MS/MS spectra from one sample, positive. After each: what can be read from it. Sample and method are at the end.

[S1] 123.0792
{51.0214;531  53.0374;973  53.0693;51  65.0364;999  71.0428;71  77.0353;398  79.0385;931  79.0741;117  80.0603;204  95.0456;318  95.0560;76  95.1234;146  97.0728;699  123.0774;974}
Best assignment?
Small ions: 53.0374 C4H5+. Eluted at 2273 s.

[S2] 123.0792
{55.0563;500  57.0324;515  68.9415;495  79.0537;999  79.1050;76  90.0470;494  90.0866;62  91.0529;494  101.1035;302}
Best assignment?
Tentative composition C8H11O+. Eluted at 2318 s.
Fragment ions: m/z 57.0324 C3H5O+ | m/z 79.0537 C6H7+ | m/z 91.0529 C7H7+
Structure candidates for C8H10O [M+H]+, most likely first: 2-cyclopropylcyclobutene-1-carbaldehyde, O=CC1=C(C2CC2)CC1 (10%) | bicyclo[2.2.1]hept-2-ene-7-carbaldehyde, O=CC1C2C=CC1CC2 (9%) | other (81%)

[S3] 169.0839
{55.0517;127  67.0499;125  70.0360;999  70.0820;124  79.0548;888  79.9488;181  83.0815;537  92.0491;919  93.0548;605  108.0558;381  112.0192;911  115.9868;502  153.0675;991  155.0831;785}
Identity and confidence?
Tentative composition C9H13O3+. This scan alone may not settle the call. Much of the strong signal is not assigned to this ion. Eluted at 2283 s.

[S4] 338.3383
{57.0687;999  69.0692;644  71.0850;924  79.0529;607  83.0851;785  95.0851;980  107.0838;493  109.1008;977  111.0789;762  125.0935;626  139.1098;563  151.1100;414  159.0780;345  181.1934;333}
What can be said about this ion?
Tentative composition C22H44NO+. Eluted at 2305 s.
Fragment ions: m/z 57.0687 C4H9+ | m/z 69.0692 C5H9+ | m/z 71.0850 C5H11+ | m/z 79.0529 C6H7+ | m/z 83.0851 C6H11+ | m/z 95.0851 C7H11+ | m/z 107.0838 C8H11+ | m/z 109.1008 C8H13+ | m/z 111.0789 C7H11O+ | m/z 139.1098 C9H15O+ | m/z 151.1100 C10H15O+ | m/z 181.1934 C13H25+

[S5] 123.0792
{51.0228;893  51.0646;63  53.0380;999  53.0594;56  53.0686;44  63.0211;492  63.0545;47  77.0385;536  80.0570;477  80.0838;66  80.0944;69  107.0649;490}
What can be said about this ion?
Ion C8H11O+, likely [M+H]+ of C8H10O; structure open. Eluted at 2291 s.
Fragment ions: m/z 51.0228 C4H3+ | m/z 53.0380 C4H5+ | m/z 77.0385 C6H5+
Structure candidates for C8H10O [M+H]+, most likely first: 2,6-Xylenol, Cc1cccc(C)c1O (29%) | 3,4-Xylenol, Cc1ccc(O)cc1C (13%) | 2,3-dimethylphenol, Cc1cccc(O)c1C (5%) | other (53%)

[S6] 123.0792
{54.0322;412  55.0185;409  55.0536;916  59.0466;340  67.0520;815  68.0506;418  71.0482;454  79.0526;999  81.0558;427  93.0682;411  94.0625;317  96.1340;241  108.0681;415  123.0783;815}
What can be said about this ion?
Ion C8H11O+, likely [M+H]+ of C8H10O; structure open. Eluted at 2286 s.

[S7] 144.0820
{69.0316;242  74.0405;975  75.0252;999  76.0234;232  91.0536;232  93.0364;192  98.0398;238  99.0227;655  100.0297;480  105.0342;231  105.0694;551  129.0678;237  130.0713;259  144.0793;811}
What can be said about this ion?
Losses from the precursor: C2H6O to 98.0398. Small ions: 91.0536 C7H7+. Eluted at 2324 s.

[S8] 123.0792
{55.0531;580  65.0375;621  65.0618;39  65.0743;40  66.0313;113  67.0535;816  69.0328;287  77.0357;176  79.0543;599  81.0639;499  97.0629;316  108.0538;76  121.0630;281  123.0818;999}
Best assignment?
Ranked ion formulas (unconfirmed): C8H11O+, score 0.77. If right, neutral C8H10O, [M+H]+. Under C8H11O+: fragments: 79.0543 C6H7+, 69.0328 C4H5O+, 67.0535 C5H7+, 65.0375 C5H5+, 55.0531 C4H7+. Eluted at 2313 s.

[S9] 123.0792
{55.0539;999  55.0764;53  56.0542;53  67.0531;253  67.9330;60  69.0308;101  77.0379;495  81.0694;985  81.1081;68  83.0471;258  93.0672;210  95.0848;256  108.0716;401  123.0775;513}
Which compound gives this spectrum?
Losses from the precursor: CO to 95.0848, C2H2O to 81.0694, C2H6O to 77.0379. Ranked ion formulas (unconfirmed): C8H11O+, score 0.59. If right, neutral C8H10O, [M+H]+. Under C8H11O+: assigned ions: 95.0848 C7H11+, 81.0694 C6H9+, 77.0379 C6H5+, 67.0531 C5H7+, 55.0539 C4H7+. Eluted at 2273 s.

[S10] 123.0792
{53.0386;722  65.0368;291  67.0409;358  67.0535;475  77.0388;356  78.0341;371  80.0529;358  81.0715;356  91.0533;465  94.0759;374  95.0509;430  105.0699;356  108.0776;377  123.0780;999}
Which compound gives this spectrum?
Ion C8H11O+, likely [M+H]+ of C8H10O; structure open. Eluted at 2276 s.
Fragment ions: m/z 53.0386 C4H5+ | m/z 67.0535 C5H7+ | m/z 77.0388 C6H5+ | m/z 91.0533 C7H7+ | m/z 105.0699 C8H9+ | m/z 123.0780 C8H11O+ (precursor)
Structure candidates for C8H10O [M+H]+, most likely first: 3-Methylanisole, COc1cccc(C)c1 (9%) | 4-Methylanisole, COc1ccc(C)cc1 (8%) | oct-5-en-7-yn-2-one, C#CC=CCCC(C)=O (5%) | other (78%)

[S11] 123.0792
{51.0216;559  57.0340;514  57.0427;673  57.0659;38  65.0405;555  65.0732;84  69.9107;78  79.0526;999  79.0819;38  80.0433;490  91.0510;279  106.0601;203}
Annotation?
Ion C8H11O+, likely [M+H]+ of C8H10O; structure open. Much of the strong signal is not assigned to this ion. Eluted at 2296 s.

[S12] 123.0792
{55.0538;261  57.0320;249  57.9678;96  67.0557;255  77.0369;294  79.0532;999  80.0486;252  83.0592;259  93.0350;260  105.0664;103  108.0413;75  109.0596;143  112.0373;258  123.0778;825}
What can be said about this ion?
Losses from the precursor: C2H6O to 77.0369. Ranked ion formulas (unconfirmed): C8H11O+, score 0.83. If right, neutral C8H10O, [M+H]+. Under C8H11O+: main product ions: 79.0532 C6H7+, 77.0369 C6H5+, 57.0320 C3H5O+, 55.0538 C4H7+. Eluted at 2299 s.

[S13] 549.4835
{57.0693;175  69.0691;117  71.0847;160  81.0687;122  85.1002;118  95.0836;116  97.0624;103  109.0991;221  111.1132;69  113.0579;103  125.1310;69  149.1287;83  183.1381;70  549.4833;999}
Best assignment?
Tentative composition C35H65O4+. This scan alone may not settle the call. Eluted at 2277 s.

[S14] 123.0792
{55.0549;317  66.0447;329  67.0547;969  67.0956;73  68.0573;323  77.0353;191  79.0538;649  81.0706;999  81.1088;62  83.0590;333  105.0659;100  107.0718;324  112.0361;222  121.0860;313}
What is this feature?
Composition C8H11O+; not identified further. Eluted at 2296 s.

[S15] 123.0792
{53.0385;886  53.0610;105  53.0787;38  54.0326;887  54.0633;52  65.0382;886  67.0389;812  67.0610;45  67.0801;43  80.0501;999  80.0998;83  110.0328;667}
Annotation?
Ion C8H11O+, likely [M+H]+ of C8H10O; structure open. Much of the strong signal is not assigned to this ion. Eluted at 2277 s.

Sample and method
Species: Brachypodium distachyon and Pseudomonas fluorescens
MS platform: 6520 Quadrupole Time-of-Flight LC/MS
Material: plant growth solution
Strain: Bd21 and SBW25
Data set: Exometabolome of Brachypodium and rhizosphere Pseudomonas fluorescens with and without Fe
